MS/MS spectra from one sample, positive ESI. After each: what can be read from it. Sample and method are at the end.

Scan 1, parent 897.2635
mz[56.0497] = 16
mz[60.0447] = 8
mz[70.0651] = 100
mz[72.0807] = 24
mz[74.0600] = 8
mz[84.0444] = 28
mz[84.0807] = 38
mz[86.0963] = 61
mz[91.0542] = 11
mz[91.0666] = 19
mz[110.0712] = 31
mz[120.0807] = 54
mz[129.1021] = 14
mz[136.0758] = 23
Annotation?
Small ions: 136.0758 C8H10NO+, 129.1021 C6H13N2O+, 120.0807 C8H10N+, 110.0712 C5H8N3+, 91.0542 C7H7+, 86.0963 C5H12N+, 84.0807 C5H10N+, 84.0444 C4H6NO+, 74.0600 C3H8NO+, 72.0807 C4H10N+, 70.0651 C4H8N+, 60.0447 C2H6NO+, 56.0497 C3H6N+. Observed at 5.3 min.

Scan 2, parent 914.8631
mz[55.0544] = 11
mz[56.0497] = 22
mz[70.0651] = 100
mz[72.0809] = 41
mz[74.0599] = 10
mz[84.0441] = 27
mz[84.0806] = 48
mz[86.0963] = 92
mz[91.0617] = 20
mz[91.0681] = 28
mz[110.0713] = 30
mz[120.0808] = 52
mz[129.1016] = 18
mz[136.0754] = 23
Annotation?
Small ions: 136.0754 C8H10NO+, 120.0808 C8H10N+, 110.0713 C5H8N3+, 86.0963 C5H12N+, 84.0806 C5H10N+, 84.0441 C4H6NO+, 74.0599 C3H8NO+, 72.0809 C4H10N+, 70.0651 C4H8N+, 56.0497 C3H6N+, 55.0544 C4H7+. Observed at 5.3 min.

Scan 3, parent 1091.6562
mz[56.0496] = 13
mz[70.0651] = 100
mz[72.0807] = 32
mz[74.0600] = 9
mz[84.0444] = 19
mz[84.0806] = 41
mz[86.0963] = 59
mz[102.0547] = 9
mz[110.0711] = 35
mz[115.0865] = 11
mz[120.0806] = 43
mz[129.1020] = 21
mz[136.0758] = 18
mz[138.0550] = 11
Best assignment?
Small ions: 138.0550 C7H8NO2+, 136.0758 C8H10NO+, 129.1020 C6H13N2O+, 120.0806 C8H10N+, 115.0865 C5H11N2O+, 110.0711 C5H8N3+, 102.0547 C4H8NO2+, 86.0963 C5H12N+, 84.0806 C5H10N+, 84.0444 C4H6NO+, 74.0600 C3H8NO+, 72.0807 C4H10N+, 70.0651 C4H8N+, 56.0496 C3H6N+. Observed at 5.3 min.

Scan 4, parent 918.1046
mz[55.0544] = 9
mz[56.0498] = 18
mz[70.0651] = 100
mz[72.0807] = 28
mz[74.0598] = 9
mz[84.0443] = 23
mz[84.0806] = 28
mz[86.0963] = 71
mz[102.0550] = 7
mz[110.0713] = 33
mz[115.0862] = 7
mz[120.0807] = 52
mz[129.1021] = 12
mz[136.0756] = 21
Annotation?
Small ions: 136.0756 C8H10NO+, 129.1021 C6H13N2O+, 120.0807 C8H10N+, 115.0862 C5H11N2O+, 110.0713 C5H8N3+, 102.0550 C4H8NO2+, 86.0963 C5H12N+, 84.0806 C5H10N+, 84.0443 C4H6NO+, 74.0598 C3H8NO+, 72.0807 C4H10N+, 70.0651 C4H8N+, 56.0498 C3H6N+, 55.0544 C4H7+. Observed at 5.3 min.

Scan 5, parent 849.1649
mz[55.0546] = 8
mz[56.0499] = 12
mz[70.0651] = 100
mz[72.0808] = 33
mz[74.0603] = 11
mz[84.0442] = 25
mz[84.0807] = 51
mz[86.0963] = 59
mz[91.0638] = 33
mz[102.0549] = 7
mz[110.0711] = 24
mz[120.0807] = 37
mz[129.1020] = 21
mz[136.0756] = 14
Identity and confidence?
Small ions: 136.0756 C8H10NO+, 129.1020 C6H13N2O+, 120.0807 C8H10N+, 110.0711 C5H8N3+, 102.0549 C4H8NO2+, 86.0963 C5H12N+, 84.0807 C5H10N+, 84.0442 C4H6NO+, 74.0603 C3H8NO+, 72.0808 C4H10N+, 70.0651 C4H8N+, 56.0499 C3H6N+, 55.0546 C4H7+. Observed at 5.3 min.

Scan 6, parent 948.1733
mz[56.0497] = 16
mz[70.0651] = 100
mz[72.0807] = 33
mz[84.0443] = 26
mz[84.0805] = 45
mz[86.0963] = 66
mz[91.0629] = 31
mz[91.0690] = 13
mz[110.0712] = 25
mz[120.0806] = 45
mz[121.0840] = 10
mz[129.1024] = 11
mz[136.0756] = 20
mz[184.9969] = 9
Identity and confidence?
Small ions: 136.0756 C8H10NO+, 129.1024 C6H13N2O+, 120.0806 C8H10N+, 110.0712 C5H8N3+, 86.0963 C5H12N+, 84.0805 C5H10N+, 84.0443 C4H6NO+, 72.0807 C4H10N+, 70.0651 C4H8N+, 56.0497 C3H6N+. Observed at 5.3 min.

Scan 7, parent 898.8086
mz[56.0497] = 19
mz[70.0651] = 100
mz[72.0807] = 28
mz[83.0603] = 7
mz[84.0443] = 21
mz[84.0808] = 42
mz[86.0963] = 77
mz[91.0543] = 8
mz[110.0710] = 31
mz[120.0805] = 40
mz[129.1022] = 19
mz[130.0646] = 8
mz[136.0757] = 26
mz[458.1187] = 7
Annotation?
Small ions: 136.0757 C8H10NO+, 130.0646 C9H8N+, 129.1022 C6H13N2O+, 120.0805 C8H10N+, 110.0710 C5H8N3+, 91.0543 C7H7+, 86.0963 C5H12N+, 84.0808 C5H10N+, 84.0443 C4H6NO+, 83.0603 C4H7N2+, 72.0807 C4H10N+, 70.0651 C4H8N+, 56.0497 C3H6N+. Observed at 5.3 min.

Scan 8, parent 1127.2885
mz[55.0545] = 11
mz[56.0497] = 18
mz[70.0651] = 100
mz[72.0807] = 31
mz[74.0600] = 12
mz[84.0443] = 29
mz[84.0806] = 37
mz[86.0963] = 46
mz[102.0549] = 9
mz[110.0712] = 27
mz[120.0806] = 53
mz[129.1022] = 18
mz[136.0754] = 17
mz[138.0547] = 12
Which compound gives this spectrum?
Small ions: 138.0547 C7H8NO2+, 136.0754 C8H10NO+, 129.1022 C6H13N2O+, 120.0806 C8H10N+, 110.0712 C5H8N3+, 102.0549 C4H8NO2+, 86.0963 C5H12N+, 84.0806 C5H10N+, 84.0443 C4H6NO+, 74.0600 C3H8NO+, 72.0807 C4H10N+, 70.0651 C4H8N+, 56.0497 C3H6N+, 55.0545 C4H7+. Observed at 5.4 min.

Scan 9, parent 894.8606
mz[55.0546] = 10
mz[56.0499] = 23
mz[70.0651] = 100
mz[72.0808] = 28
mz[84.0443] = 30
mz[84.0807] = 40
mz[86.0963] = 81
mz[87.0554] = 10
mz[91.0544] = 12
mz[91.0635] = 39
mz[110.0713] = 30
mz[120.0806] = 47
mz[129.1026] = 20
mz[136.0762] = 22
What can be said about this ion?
Small ions: 129.1026 C6H13N2O+, 120.0806 C8H10N+, 110.0713 C5H8N3+, 91.0544 C7H7+, 87.0554 C3H7N2O+, 86.0963 C5H12N+, 84.0807 C5H10N+, 84.0443 C4H6NO+, 72.0808 C4H10N+, 70.0651 C4H8N+, 56.0499 C3H6N+, 55.0546 C4H7+. Observed at 5.4 min.

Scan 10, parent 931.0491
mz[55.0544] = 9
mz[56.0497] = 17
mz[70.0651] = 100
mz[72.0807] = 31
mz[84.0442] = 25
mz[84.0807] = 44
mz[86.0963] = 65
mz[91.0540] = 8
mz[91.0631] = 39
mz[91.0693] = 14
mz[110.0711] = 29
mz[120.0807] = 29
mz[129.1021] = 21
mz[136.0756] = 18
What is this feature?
Small ions: 136.0756 C8H10NO+, 129.1021 C6H13N2O+, 120.0807 C8H10N+, 110.0711 C5H8N3+, 91.0540 C7H7+, 86.0963 C5H12N+, 84.0807 C5H10N+, 84.0442 C4H6NO+, 72.0807 C4H10N+, 70.0651 C4H8N+, 56.0497 C3H6N+, 55.0544 C4H7+. Observed at 5.4 min.

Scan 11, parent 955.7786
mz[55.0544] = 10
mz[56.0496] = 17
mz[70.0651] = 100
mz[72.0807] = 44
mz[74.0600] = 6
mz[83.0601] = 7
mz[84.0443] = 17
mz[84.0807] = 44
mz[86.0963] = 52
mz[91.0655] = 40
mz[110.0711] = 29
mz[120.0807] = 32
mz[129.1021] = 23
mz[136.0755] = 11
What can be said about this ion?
Small ions: 136.0755 C8H10NO+, 129.1021 C6H13N2O+, 120.0807 C8H10N+, 110.0711 C5H8N3+, 86.0963 C5H12N+, 84.0807 C5H10N+, 84.0443 C4H6NO+, 83.0601 C4H7N2+, 74.0600 C3H8NO+, 72.0807 C4H10N+, 70.0651 C4H8N+, 56.0496 C3H6N+, 55.0544 C4H7+. Observed at 5.4 min.

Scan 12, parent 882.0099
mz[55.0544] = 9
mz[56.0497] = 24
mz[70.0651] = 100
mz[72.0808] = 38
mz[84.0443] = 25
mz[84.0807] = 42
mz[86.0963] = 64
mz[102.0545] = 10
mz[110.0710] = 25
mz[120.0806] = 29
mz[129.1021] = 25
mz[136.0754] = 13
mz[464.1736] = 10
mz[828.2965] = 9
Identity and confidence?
Small ions: 136.0754 C8H10NO+, 129.1021 C6H13N2O+, 120.0806 C8H10N+, 110.0710 C5H8N3+, 102.0545 C4H8NO2+, 86.0963 C5H12N+, 84.0807 C5H10N+, 84.0443 C4H6NO+, 72.0808 C4H10N+, 70.0651 C4H8N+, 56.0497 C3H6N+, 55.0544 C4H7+. Observed at 5.4 min.

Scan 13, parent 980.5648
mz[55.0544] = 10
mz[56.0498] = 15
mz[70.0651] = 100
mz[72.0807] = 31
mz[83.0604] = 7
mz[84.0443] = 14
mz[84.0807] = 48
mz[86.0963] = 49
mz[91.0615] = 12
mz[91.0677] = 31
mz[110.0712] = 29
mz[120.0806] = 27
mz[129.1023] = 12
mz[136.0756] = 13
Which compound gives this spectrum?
Small ions: 136.0756 C8H10NO+, 129.1023 C6H13N2O+, 120.0806 C8H10N+, 110.0712 C5H8N3+, 86.0963 C5H12N+, 84.0807 C5H10N+, 84.0443 C4H6NO+, 83.0604 C4H7N2+, 72.0807 C4H10N+, 70.0651 C4H8N+, 56.0498 C3H6N+, 55.0544 C4H7+. Observed at 5.4 min.

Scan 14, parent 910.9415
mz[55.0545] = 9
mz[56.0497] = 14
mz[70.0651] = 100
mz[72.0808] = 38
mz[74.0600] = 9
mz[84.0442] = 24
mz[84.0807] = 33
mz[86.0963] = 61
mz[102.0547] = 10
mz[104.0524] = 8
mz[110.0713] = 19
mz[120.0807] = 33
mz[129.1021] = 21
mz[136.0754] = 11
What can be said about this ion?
Small ions: 136.0754 C8H10NO+, 129.1021 C6H13N2O+, 120.0807 C8H10N+, 110.0713 C5H8N3+, 102.0547 C4H8NO2+, 86.0963 C5H12N+, 84.0807 C5H10N+, 84.0442 C4H6NO+, 74.0600 C3H8NO+, 72.0808 C4H10N+, 70.0651 C4H8N+, 56.0497 C3H6N+, 55.0545 C4H7+. Observed at 5.5 min.

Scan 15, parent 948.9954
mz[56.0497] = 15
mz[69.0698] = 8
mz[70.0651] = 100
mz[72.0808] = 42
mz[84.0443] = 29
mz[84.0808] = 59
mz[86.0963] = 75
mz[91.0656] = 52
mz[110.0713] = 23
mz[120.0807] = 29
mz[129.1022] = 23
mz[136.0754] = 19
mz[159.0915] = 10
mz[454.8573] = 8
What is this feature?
Small ions: 159.0915 C10H11N2+, 136.0754 C8H10NO+, 129.1022 C6H13N2O+, 120.0807 C8H10N+, 110.0713 C5H8N3+, 86.0963 C5H12N+, 84.0808 C5H10N+, 84.0443 C4H6NO+, 72.0808 C4H10N+, 70.0651 C4H8N+, 69.0698 C5H9+, 56.0497 C3H6N+. Observed at 5.5 min.

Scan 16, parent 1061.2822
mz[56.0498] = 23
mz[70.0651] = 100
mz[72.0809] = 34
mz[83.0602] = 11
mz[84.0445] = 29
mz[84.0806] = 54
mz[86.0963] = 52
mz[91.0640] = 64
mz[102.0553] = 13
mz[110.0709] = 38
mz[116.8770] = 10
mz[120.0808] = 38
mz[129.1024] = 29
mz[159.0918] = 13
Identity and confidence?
Small ions: 159.0918 C10H11N2+, 129.1024 C6H13N2O+, 120.0808 C8H10N+, 110.0709 C5H8N3+, 102.0553 C4H8NO2+, 86.0963 C5H12N+, 84.0806 C5H10N+, 84.0445 C4H6NO+, 83.0602 C4H7N2+, 72.0809 C4H10N+, 70.0651 C4H8N+, 56.0498 C3H6N+. Observed at 5.5 min.

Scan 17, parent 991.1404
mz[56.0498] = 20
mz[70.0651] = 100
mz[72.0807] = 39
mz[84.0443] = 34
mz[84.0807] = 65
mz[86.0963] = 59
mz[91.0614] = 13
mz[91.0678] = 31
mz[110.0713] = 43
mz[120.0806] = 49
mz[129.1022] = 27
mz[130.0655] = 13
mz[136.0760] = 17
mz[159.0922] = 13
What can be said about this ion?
Small ions: 136.0760 C8H10NO+, 130.0655 C9H8N+, 129.1022 C6H13N2O+, 120.0806 C8H10N+, 110.0713 C5H8N3+, 86.0963 C5H12N+, 84.0807 C5H10N+, 84.0443 C4H6NO+, 72.0807 C4H10N+, 70.0651 C4H8N+, 56.0498 C3H6N+. Observed at 5.6 min.

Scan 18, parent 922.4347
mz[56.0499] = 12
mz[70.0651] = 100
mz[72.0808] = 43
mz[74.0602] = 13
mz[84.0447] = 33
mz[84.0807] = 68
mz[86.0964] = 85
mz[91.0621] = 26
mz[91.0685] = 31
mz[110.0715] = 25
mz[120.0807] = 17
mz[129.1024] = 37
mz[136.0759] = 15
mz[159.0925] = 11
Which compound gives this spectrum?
Small ions: 136.0759 C8H10NO+, 129.1024 C6H13N2O+, 120.0807 C8H10N+, 110.0715 C5H8N3+, 86.0964 C5H12N+, 84.0807 C5H10N+, 84.0447 C4H6NO+, 74.0602 C3H8NO+, 72.0808 C4H10N+, 70.0651 C4H8N+, 56.0499 C3H6N+. Observed at 5.6 min.

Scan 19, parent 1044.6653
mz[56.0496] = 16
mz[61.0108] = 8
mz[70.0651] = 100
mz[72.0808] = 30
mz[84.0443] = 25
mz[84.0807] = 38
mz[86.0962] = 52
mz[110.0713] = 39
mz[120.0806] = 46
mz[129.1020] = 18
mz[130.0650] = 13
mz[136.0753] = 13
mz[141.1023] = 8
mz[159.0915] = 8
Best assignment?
Small ions: 159.0915 C10H11N2+, 141.1023 C7H13N2O+, 136.0753 C8H10NO+, 130.0650 C9H8N+, 129.1020 C6H13N2O+, 120.0806 C8H10N+, 110.0713 C5H8N3+, 86.0962 C5H12N+, 84.0807 C5H10N+, 84.0443 C4H6NO+, 72.0808 C4H10N+, 70.0651 C4H8N+, 56.0496 C3H6N+. Observed at 5.6 min.

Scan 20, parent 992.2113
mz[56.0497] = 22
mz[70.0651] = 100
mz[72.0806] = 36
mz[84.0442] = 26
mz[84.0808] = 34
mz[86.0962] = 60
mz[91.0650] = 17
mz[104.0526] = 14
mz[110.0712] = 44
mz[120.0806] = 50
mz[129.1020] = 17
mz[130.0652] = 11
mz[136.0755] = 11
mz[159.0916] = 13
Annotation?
Small ions: 159.0916 C10H11N2+, 136.0755 C8H10NO+, 130.0652 C9H8N+, 129.1020 C6H13N2O+, 120.0806 C8H10N+, 110.0712 C5H8N3+, 86.0962 C5H12N+, 84.0808 C5H10N+, 84.0442 C4H6NO+, 72.0806 C4H10N+, 70.0651 C4H8N+, 56.0497 C3H6N+. Observed at 5.6 min.

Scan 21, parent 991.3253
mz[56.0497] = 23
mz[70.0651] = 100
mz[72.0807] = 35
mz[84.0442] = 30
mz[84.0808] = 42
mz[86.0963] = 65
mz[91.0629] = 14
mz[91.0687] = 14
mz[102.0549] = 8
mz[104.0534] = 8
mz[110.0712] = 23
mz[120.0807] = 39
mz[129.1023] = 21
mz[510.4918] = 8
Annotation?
Small ions: 129.1023 C6H13N2O+, 120.0807 C8H10N+, 110.0712 C5H8N3+, 102.0549 C4H8NO2+, 86.0963 C5H12N+, 84.0808 C5H10N+, 84.0442 C4H6NO+, 72.0807 C4H10N+, 70.0651 C4H8N+, 56.0497 C3H6N+. Observed at 5.6 min.

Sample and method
Sample origin: Mus musculus
MS platform: Q Exactive
Sample metadata: material: kidney; extract: 70% methanol; genotype: wild type
Study: BAAT knockout mouse metabolome
